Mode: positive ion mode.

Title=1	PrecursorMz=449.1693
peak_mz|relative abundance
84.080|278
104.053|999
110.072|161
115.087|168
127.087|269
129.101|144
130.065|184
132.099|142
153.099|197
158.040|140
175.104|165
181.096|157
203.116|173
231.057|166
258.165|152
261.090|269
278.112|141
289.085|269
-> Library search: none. Formula: undetermined. Fragments with one fitting formula: 130.065 C9H8N+, 127.087 C6H11N2O+, 115.087 C5H11N2O+, 84.080 C5H10N+. Elutes at 104 s.

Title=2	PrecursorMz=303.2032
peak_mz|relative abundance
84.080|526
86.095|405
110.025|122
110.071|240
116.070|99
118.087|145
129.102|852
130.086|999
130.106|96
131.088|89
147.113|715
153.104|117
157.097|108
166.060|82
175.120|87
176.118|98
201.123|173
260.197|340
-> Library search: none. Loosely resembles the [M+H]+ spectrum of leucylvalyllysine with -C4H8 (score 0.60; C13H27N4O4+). Tentative formulas, best first: C13H27N4O4+, score 0.19. Losses from the precursor: HNCO to 260.197. Fragments with one fitting formula: 118.087 C5H12NO2+, 116.070 C5H10NO2+, 110.025 C5H4NO2+, 86.095 C5H12N+, 84.080 C5H10N+. Elutes at 36 s.

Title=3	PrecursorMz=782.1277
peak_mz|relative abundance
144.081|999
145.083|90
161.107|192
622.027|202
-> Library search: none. Formula: undetermined. Fragments with one fitting formula: 161.107 C10H13N2+, 144.081 C10H10N+. Elutes at 74 s.

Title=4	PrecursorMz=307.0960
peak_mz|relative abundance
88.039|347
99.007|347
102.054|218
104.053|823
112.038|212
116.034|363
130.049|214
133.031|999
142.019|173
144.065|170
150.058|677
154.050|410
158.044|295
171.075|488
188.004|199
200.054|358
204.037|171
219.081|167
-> Likely formula C11H18N2O6S ([M+H]+, ion C11H19N2O6S+). Confidence 0.81. Elutes at 45 s.
Candidates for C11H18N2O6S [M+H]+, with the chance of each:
21% CSCCC(NC(=O)C(CC(=O)O)NC(C)=O)C(=O)O
4% CSCCC(NC(=O)CCC(=O)NCC(=O)O)C(=O)O (in silico)
75% something else
Peak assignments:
88.039 C3H6NO2+
102.054 C4H8NO2+
104.053 C4H10NS+
116.034 C4H6NO3+
130.049 C5H8NO3+
133.031 C5H9O2S+
142.019 C5H6N2OS+•
144.065 C6H10NO3+
150.058 C5H12NO2S+
154.050 C7H8NO3+
158.044 C6H8NO4+
200.054 C8H10NO5+
204.037 C6H8N2O6+•

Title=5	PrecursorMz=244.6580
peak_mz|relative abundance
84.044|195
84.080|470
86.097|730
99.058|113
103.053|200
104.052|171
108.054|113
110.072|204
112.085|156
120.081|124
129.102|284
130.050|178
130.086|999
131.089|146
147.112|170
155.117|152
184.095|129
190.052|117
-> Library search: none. Formula: undetermined. Elutes at 145 s.

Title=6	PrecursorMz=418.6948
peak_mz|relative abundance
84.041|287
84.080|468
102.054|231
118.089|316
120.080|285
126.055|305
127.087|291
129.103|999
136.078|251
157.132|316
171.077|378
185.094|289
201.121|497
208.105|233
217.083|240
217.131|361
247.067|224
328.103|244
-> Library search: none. Formula: undetermined. Fragments with one fitting formula: 120.080 C8H10N+, 102.054 C4H8NO2+, 84.080 C5H10N+. Elutes at 78 s.

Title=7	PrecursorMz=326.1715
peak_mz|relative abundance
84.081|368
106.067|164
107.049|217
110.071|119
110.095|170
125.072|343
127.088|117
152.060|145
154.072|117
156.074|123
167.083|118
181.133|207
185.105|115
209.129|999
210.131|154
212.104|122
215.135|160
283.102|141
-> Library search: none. Tentative formulas, best first: C15H24N3O5+, score 0.08. Fragments with one fitting formula: 125.072 C6H9N2O+, 84.081 C5H10N+. Elutes at 87 s.

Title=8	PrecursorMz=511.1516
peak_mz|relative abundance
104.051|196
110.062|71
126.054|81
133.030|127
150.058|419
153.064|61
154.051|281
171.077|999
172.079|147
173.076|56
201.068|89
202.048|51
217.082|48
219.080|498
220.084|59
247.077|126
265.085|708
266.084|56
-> Likely formula C18H30N4O9S2 ([M+H]+, ion C18H31N4O9S2+). Confidence 0.88. Elutes at 100 s.
Peak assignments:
126.054 C6H8NO2+
150.058 C5H12NO2S+
171.077 C7H11N2O3+
201.068 C8H13N2O2S+
266.084 C13H16NO3S+

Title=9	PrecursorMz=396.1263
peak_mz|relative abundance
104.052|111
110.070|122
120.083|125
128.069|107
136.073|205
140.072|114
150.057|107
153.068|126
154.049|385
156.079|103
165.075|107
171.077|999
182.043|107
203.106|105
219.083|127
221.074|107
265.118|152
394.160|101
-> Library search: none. Formula: undetermined. Elutes at 103 s.

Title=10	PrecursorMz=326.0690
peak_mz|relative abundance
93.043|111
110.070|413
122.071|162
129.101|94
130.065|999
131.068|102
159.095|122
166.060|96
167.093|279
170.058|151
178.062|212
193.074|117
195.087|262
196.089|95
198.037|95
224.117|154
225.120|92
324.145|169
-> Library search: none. Formula: undetermined. Fragments with one fitting formula: 130.065 C9H8N+, 122.071 C6H8N3+. Elutes at 57 s.

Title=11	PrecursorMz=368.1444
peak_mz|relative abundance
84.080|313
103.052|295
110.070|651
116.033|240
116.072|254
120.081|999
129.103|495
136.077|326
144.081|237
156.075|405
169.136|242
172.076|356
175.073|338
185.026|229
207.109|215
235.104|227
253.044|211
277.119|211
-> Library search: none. Formula: undetermined. Fragments with one fitting formula: 144.081 C10H10N+, 129.103 C6H13N2O+, 120.081 C8H10N+, 84.080 C5H10N+. Elutes at 68 s.

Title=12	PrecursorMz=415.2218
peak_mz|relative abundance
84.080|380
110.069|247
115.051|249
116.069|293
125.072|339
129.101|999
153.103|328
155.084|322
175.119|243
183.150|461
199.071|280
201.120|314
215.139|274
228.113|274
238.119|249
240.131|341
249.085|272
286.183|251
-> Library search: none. Formula: undetermined. Fragments with one fitting formula: 153.103 C8H13N2O+, 84.080 C5H10N+. Elutes at 77 s.

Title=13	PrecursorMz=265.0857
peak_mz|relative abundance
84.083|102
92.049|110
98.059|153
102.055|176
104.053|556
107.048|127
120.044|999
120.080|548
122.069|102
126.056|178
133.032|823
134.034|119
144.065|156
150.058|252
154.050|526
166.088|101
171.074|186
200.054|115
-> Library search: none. Tentative formulas, best first: C9H17N2O5S+, score 0.34. Fragments with one fitting formula: 144.065 C6H10NO3+, 120.080 C8H10N+, 102.055 C4H8NO2+, 92.049 C6H6N+. Elutes at 34 s.

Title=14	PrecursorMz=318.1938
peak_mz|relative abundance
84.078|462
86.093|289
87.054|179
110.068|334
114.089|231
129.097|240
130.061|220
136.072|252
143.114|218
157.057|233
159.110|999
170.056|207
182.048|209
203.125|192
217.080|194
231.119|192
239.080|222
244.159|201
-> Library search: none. Formula: undetermined. Elutes at 147 s.

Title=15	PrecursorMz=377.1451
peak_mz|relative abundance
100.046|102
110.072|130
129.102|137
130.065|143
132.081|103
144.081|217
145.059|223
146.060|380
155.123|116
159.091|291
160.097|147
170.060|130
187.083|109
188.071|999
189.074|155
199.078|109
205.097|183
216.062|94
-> Likely formula C17H20N4O6 ([M+H]+, ion C17H21N4O6+). Confidence 0.81. Elutes at 129 s.
Candidates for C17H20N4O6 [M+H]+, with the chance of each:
21% NCC(=O)NC(CC(=O)O)C(=O)NC(Cc1c[nH]c2ccccc12)C(=O)O
19% NC(CC(=O)O)C(=O)NCC(=O)NC(Cc1c[nH]c2ccccc12)C(=O)O
5% NC(=O)NC(CCC(=O)NC(Cc1c[nH]c2ccccc12)C(=O)O)C(=O)O (in silico)
55% something else
Peak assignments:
110.072 C5H8N3+
129.102 C6H13N2O+
130.065 C9H8N+
132.081 C9H10N+
144.081 C10H10N+
146.060 C9H8NO+
159.091 C10H11N2+
160.097 C7H14NO3+
170.060 C11H8NO+
187.083 C6H11N4O3+
188.071 C11H10NO2+
205.097 C11H13N2O2+
216.062 C7H10N3O5+

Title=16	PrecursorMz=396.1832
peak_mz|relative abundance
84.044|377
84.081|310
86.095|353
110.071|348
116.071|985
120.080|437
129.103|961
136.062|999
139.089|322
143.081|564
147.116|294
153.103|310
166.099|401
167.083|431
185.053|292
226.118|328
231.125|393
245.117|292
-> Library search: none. Formula: undetermined. Fragments with one fitting formula: 147.116 C11H15+, 129.103 C6H13N2O+, 120.080 C8H10N+, 116.071 C5H10NO2+, 84.081 C5H10N+, 84.044 C4H6NO+. Elutes at 146 s.

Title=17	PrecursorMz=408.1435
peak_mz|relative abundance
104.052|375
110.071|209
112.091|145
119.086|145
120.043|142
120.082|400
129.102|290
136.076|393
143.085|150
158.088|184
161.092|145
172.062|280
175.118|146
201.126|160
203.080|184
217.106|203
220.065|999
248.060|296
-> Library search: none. Formula: undetermined. Fragments with one fitting formula: 143.085 C11H11+, 136.076 C8H10NO+, 119.086 C9H11+. Elutes at 84 s.

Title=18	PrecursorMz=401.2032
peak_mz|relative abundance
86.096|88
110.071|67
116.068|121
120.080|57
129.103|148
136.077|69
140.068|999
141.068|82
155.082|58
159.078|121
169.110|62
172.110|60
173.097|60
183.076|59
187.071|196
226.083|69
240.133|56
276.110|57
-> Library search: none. Formula: undetermined. Fragments with one fitting formula: 129.103 C6H13N2O+, 120.080 C8H10N+, 86.096 C5H12N+. Elutes at 79 s.

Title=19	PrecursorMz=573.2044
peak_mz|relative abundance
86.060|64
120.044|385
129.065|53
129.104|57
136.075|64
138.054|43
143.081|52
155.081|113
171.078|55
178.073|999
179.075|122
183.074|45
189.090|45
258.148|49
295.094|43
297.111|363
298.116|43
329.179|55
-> Best ion formula, uncertain: C24H29N8O9+. Confidence 0.58. Elutes at 134 s.
Candidates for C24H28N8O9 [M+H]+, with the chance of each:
11% NC(CCC(=O)Nc1nc2c(c(=O)[nH]1)N=C(CNc1ccc(C(=O)NC(CCC(=O)O)C(=O)O)cc1)CN2)C(=O)O (in silico)
3% Nc1nc2c(c(=O)[nH]1)N=C(CNc1ccc(C(=O)NC(CCC(=O)NC(CCC(=O)O)C(=O)O)C(=O)O)cc1)CN2
86% something else
Peak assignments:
86.060 C4H8NO+
120.044 C7H6NO+
136.075 C8H10NO+
138.054 C7H8NO2+
143.081 C6H11N2O2+
155.081 C7H11N2O2+
178.073 C7H8N5O+
189.090 C12H13O2+
258.148 C16H20NO2+
297.111 C18H17O4+

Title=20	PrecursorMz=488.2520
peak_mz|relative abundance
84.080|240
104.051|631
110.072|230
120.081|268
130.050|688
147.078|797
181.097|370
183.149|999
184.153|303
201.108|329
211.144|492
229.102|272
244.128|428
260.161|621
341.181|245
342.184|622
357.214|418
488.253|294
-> Likely formula C21H37N5O6S ([M+H]+, ion C21H38N5O6S+). This scan alone may not settle the call. Confidence 0.91. Elutes at 142 s.
Candidates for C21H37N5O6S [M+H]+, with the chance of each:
10% CSCCC(N)C(=O)N1CCCC1C(=O)NC(CC(C)C)C(=O)NC(CCC(N)=O)C(=O)O (in silico)
5% CCC(C)C(NC(=O)C1CCCN1C(=O)C(N)CCSC)C(=O)NC(CCC(N)=O)C(=O)O (in silico)
85% something else
Peak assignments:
84.080 C5H10N+
120.081 C8H10N+
130.050 C5H8NO3+
181.097 C9H13N2O2+
183.149 C10H19N2O+
211.144 C11H19N2O2+
229.102 C18H13+
244.128 C10H18N3O4+
260.161 C11H22N3O4+
342.184 C16H28N3O3S+
357.214 C16H29N4O5+
488.253 C21H38N5O6S+ precursor

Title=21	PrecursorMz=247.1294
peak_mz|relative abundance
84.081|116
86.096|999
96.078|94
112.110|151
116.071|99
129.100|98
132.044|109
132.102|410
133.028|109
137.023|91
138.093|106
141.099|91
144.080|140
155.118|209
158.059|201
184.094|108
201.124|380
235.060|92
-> Best ion formula, uncertain: C10H19N2O5+. Confidence 0.89. Elutes at 43 s.
Candidates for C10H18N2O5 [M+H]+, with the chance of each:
14% beta-Aspartylleucine, CC(C)CC(NC(=O)CC(N)C(=O)O)C(=O)O
9% Asp-Ile, CCC(C)C(NC(=O)C(N)CC(=O)O)C(=O)O
6% aspartylleucine, CC(C)CC(NC(=O)C(N)CC(=O)O)C(=O)O
5% Leu-Asp, CC(C)CC(N)C(=O)NC(CC(=O)O)C(=O)O
4% beta-Asp-Ile, CCC(C)C(NC(=O)CC(N)C(=O)O)C(=O)O
62% something else
Peak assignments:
84.081 C5H10N+
86.096 C5H12N+
116.071 C5H10NO2+
132.044 C8H6NO+
132.102 C6H14NO2+
133.028 C8H5O2+
137.023 C7H5O3+
155.118 C8H15N2O+ (loss of C2H4O4)
158.059 C10H8NO+ (loss of H11NO4)
201.124 C9H17N2O3+ (loss of CH2O2)

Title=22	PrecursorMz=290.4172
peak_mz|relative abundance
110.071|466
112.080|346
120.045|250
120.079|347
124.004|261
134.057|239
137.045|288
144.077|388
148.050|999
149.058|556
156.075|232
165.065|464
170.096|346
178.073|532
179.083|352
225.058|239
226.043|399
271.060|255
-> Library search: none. Formula: undetermined. Elutes at 145 s.

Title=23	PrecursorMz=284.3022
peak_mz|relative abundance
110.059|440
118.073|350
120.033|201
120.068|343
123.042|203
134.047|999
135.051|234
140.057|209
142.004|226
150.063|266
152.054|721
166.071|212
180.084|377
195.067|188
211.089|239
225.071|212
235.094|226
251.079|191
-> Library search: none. Formula: undetermined. Elutes at 31 s.

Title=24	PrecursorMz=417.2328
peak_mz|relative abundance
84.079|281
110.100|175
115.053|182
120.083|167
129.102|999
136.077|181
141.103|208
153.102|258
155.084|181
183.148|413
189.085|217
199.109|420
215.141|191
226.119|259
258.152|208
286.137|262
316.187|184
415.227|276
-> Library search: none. Formula: undetermined. Fragments with one fitting formula: 141.103 C7H13N2O+, 115.053 C9H7+. Elutes at 78 s.

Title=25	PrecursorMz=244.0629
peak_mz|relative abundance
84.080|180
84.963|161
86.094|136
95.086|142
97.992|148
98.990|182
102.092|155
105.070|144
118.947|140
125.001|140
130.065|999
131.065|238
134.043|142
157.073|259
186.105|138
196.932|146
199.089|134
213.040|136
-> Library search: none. Tentative formulas, best first: C10H14NO4S+, score 0.10. Fragments with one fitting formula: 130.065 C9H8N+, 105.070 C8H9+, 102.092 C5H12NO+, 95.086 C7H11+. Elutes at 106 s.

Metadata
Organisms in the study include: Staphylococcus aureus, Staphylococcus haemolyticus, Acinetobacter pittii, Pantoea conspicua
Instrument: maXis
Extract: 50% methanol
Method: C18 reversed phase, positive mode, maXis Impact
Material: bacterial isolate extract
Dataset: Metabolome vs Metagenome Project
MassIVE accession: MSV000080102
